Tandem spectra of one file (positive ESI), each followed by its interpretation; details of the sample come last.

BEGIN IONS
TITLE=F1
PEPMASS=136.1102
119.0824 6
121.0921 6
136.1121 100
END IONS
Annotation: Ion formula C9H14N+; adduct and structure open. This scan alone may not settle the call. RT 427 s.

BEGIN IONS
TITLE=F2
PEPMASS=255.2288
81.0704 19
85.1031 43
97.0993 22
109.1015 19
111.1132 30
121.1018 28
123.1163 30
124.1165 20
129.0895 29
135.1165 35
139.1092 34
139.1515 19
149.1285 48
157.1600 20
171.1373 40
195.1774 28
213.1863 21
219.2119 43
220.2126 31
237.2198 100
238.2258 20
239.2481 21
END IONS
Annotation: Ion formula C16H31O2+; adduct and structure open. This scan alone may not settle the call. Much of the strong signal is not assigned to this ion. RT 441 s.

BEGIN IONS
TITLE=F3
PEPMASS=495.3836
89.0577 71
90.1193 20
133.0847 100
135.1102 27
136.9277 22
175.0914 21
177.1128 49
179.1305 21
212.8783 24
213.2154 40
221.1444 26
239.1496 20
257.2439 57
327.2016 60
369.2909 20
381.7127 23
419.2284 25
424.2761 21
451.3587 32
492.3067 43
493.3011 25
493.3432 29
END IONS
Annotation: Tentative composition C26H55O8+. This scan alone may not settle the call. RT 402 s.

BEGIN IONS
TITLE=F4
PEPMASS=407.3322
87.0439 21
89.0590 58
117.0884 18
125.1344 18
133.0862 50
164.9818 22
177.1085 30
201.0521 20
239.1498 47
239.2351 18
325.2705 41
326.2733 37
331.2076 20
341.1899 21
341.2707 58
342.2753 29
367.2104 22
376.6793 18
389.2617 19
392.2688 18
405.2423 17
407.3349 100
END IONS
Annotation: Ion formula C22H47O6+; adduct and structure open. This scan alone may not settle the call. Much of the strong signal is not assigned to this ion. RT 406 s.

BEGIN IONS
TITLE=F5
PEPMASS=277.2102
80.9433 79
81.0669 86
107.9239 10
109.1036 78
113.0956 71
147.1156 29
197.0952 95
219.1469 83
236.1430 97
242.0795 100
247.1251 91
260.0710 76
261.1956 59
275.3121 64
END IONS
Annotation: Ion formula C16H30NaO2+; adduct and structure open. Another ion of the same compound would help confirm this. RT 439 s.

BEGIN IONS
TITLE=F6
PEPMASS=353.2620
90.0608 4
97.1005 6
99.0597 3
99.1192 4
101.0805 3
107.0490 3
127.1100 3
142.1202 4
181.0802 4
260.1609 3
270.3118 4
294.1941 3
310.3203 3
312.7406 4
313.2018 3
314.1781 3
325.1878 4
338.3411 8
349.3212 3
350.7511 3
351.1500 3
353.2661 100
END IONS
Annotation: Tentative composition C19H38NaO4+. Another ion of the same compound would help confirm this. RT 440 s.

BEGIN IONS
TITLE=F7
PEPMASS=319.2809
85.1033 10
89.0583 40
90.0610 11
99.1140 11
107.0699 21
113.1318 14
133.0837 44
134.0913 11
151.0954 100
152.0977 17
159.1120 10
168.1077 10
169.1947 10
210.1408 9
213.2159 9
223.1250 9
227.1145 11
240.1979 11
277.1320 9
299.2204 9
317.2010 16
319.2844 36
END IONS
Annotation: Tentatively Triethylene Glycol Monododecyl Ether, CCCCCCCCCCCCOCCOCCOCCO or a related isomer (C18H38O4, [M+H]+). This scan alone may not settle the call. Confidence 0.50. RT 407 s.
Annotated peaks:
107.0699: C4H11O3+
113.1318: C8H17+
151.0954: C6H15O4+ (loss of C12H24)
169.1947: C12H25+ (loss of C6H14O4)
319.2844: C18H39O4+ (precursor)
Ranked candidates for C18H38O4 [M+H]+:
Triethylene Glycol Monododecyl Ether, CCCCCCCCCCCCOCCOCCOCCO 0.15
something else 0.85

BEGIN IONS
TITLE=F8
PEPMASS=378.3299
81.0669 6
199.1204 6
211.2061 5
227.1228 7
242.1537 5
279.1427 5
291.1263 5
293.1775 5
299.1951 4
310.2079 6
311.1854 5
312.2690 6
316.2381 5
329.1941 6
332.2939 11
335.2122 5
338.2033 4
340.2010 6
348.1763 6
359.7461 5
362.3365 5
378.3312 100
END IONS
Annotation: Tentative composition C22H45NNaO2+. Another ion of the same compound would help confirm this. RT 441 s.

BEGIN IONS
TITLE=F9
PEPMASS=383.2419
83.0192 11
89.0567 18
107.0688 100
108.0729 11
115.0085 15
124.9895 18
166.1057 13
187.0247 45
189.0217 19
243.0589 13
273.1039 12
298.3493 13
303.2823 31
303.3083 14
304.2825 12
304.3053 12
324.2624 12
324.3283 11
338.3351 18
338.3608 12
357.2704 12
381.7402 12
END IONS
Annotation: Tentative composition C18H39O6S+. This scan alone may not settle the call. Much of the strong signal is not assigned to this ion. RT 399 s.

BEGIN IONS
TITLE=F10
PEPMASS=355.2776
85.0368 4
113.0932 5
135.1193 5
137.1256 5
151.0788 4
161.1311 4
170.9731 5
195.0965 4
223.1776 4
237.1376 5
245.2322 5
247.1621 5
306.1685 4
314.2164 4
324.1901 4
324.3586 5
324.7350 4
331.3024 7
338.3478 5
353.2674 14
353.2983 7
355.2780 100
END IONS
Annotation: Tentative composition C19H40NaO4+. Another ion of the same compound would help confirm this. RT 435 s.

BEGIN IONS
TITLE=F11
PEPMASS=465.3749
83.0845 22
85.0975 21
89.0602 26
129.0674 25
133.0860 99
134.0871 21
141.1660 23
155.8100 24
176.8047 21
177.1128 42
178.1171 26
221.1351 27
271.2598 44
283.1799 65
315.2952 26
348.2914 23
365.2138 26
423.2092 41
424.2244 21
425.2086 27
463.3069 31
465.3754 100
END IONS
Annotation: Ion formula C25H53O7+; adduct and structure open. This scan alone may not settle the call. Much of the strong signal is not assigned to this ion. RT 424 s.

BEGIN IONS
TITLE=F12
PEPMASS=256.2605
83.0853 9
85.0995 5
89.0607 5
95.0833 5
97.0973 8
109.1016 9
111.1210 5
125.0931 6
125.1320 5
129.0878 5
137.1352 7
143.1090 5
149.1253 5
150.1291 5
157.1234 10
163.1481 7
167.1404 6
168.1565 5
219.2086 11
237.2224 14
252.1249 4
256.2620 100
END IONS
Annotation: Tentative composition C16H34NO+. This scan alone may not settle the call. RT 438 s.

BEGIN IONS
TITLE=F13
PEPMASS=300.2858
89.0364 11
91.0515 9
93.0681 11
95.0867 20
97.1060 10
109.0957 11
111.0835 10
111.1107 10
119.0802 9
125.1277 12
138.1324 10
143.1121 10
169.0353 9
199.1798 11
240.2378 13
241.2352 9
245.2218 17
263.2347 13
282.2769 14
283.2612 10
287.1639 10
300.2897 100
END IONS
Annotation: Ion formula C18H38NO2+; adduct and structure open. This scan alone may not settle the call. RT 416 s.

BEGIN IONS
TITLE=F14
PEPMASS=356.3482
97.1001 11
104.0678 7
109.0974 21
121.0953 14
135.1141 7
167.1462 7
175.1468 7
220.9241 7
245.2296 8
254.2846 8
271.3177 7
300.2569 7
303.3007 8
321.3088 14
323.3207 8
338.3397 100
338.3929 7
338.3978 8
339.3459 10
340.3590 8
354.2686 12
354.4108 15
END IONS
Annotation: Tentative composition C22H46NO2+. This scan alone may not settle the call. Confidence 0.89. RT 440 s.
Annotated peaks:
97.1001: C7H13+
175.1468: C13H19+ (loss of C9H27NO2)
254.2846: C17H36N+ (loss of C5H10O2)
303.3007: C22H39+ (loss of 2 H2O + NH3)
338.3397: C22H44NO+ (loss of H2O)

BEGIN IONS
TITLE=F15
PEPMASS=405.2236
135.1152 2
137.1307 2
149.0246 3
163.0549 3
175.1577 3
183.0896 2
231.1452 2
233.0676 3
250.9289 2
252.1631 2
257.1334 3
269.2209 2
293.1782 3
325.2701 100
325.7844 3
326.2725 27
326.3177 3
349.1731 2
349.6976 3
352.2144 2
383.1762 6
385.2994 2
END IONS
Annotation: Likely formula C18H38O6S ([M+Na]+, ion C18H38NaO6S+). Another ion of the same compound would help confirm this. Confidence 0.79. RT 398 s.
Annotated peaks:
325.2701: C18H38NaO3+ (loss of SO3)

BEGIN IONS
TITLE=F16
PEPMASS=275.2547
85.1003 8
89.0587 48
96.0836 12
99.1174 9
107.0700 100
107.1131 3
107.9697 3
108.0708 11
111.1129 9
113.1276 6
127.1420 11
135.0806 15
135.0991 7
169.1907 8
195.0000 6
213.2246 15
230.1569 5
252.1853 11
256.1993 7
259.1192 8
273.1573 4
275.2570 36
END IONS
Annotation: [M+H]+ of C16H34O3; probably 2-(2-dodecoxyethoxy)ethanol, CCCCCCCCCCCCOCCOCCO or a near isomer. Likely class: Organooxygen compounds. This scan alone may not settle the call. Confidence 0.73. RT 408 s.
Annotated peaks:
85.1003: C6H13+ (loss of C10H22O3)
99.1174: C7H15+ (loss of C9H20O3)
107.0700: C4H11O3+ (loss of C12H24)
275.2570: C16H35O3+ (precursor)
Ranked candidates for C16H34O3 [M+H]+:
2-(2-dodecoxyethoxy)ethanol, CCCCCCCCCCCCOCCOCCO 0.73
something else 0.27

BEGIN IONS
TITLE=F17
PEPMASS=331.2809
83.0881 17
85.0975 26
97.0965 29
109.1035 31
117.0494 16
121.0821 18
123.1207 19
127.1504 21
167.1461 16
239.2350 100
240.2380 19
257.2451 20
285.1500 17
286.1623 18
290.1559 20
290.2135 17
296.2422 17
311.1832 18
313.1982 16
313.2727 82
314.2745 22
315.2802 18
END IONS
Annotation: Tentative composition C19H39O4+. This scan alone may not settle the call. Much of the strong signal is not assigned to this ion. RT 441 s.

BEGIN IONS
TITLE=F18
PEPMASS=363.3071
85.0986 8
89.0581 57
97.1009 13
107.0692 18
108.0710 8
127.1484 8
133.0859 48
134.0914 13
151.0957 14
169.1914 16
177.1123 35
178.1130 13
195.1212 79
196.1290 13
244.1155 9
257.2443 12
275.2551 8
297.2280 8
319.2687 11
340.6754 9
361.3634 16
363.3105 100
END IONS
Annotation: Tentative composition C20H43O5+. Likely class: Organooxygen compounds. Possibly formed in the source. Confidence 0.80. RT 406 s.
Annotated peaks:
97.1009: C7H13+
107.0692: C4H11O3+
127.1484: C9H19+
151.0957: C6H15O4+
195.1212: C8H19O5+ (loss of C12H24)
257.2443: C16H33O2+ (loss of C4H10O3)
275.2551: C16H35O3+ (loss of C4H8O2)
363.3105: C20H43O5+ (precursor)

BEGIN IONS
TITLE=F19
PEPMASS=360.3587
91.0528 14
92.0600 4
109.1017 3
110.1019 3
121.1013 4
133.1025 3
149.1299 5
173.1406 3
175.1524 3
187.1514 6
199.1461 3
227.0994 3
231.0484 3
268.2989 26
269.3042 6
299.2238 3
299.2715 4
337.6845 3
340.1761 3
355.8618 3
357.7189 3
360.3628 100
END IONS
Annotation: Tentative composition C25H46N+. This scan alone may not settle the call. RT 414 s.

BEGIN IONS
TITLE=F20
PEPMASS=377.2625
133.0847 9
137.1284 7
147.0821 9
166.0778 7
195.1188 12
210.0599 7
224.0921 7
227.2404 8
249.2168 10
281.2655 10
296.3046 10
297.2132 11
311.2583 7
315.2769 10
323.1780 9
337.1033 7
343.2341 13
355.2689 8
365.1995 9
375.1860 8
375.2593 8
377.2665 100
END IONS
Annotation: Tentative composition C21H38NaO4+. Another ion of the same compound would help confirm this. RT 421 s.

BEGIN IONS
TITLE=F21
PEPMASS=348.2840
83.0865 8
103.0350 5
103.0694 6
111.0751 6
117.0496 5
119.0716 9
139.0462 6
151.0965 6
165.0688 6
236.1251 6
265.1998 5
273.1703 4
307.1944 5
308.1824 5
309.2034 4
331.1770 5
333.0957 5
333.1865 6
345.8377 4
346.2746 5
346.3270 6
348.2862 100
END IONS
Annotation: Tentative composition C22H38NO2+. This scan alone may not settle the call. RT 427 s.

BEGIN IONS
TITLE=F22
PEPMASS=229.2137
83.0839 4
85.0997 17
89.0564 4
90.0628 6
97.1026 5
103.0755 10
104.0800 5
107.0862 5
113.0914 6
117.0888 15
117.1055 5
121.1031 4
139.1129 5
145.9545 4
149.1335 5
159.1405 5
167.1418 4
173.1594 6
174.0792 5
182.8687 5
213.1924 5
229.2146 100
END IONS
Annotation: Tentative composition C14H29O2+. This scan alone may not settle the call. RT 430 s.

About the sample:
Sample origin: Homo sapiens
MS platform: maXis
Material: hand skin swab
Extract: ethanol-water (1:1)
Time: 4 months after first collection (Time2)
Method: maXis Impact, ESI positive
Data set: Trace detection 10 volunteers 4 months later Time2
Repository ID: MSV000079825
